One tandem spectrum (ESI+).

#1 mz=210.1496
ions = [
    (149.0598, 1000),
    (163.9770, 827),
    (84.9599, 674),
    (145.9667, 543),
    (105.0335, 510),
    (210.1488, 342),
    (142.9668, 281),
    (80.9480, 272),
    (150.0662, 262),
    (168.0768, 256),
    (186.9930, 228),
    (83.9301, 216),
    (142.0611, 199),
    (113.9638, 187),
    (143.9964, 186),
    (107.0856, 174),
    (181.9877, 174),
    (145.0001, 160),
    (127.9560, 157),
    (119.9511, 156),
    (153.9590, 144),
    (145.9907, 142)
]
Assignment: Tentative composition C12H20NO2+. Some main peaks are unassigned, so the spectrum may be mixed. RT = 0.3 min

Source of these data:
Mass spectrometer: Q Exactive
Study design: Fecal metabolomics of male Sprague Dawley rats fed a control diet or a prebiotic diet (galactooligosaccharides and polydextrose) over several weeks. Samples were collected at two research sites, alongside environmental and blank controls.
Run type: blank
Project: ONR RatStudy
